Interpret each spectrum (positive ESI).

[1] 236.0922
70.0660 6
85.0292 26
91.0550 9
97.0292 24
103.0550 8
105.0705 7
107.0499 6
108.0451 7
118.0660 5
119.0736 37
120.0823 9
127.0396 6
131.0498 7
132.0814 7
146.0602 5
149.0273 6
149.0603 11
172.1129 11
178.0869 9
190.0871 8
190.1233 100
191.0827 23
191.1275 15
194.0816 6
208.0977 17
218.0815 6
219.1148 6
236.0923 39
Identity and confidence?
Tentative composition C12H14NO4+. RT 292 s.

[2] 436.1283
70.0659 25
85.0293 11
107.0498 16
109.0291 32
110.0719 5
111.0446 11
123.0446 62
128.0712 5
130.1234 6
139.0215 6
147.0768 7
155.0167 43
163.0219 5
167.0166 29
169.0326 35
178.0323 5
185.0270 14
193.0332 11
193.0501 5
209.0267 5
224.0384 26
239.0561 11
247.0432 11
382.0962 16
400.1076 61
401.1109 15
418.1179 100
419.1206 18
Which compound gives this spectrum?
Reads as iron adduct ion (FeC16H30NO9+). (p = 0.51). RT 292 s.

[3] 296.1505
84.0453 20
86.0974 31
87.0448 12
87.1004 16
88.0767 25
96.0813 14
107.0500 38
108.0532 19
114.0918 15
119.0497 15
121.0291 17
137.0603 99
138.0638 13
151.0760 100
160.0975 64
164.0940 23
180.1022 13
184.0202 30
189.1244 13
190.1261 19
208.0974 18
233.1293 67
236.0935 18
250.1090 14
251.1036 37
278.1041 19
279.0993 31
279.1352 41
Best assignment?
Tentative composition C15H22NO5+. Possibly formed in the source. (p = 0.57). RT 293 s.
Peak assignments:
84.0453 = C4H6NO+
86.0974 = C5H12N+
87.0448 = C4H7O2+
88.0767 = C4H10NO+
96.0813 = C6H10N+
107.0500 = C7H7O+
114.0918 = C6H12NO+
119.0497 = C8H7O+
121.0291 = C7H5O2+
137.0603 = C8H9O2+
151.0760 = C9H11O2+
160.0975 = C7H14NO3+
180.1022 = C10H14NO2+
208.0974 = C11H14NO3+
236.0935 = C12H14NO4+
250.1090 = C13H16NO4+

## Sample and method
Organism: Cyrtopodium glutiniferum
MS platform: Q Exactive Plus
Study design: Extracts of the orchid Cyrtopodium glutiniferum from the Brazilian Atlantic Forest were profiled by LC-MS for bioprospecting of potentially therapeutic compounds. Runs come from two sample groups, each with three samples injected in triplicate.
Preparation in this study: Orchid extracts analysed on a Q Exactive Plus mass spectrometer.
Dataset: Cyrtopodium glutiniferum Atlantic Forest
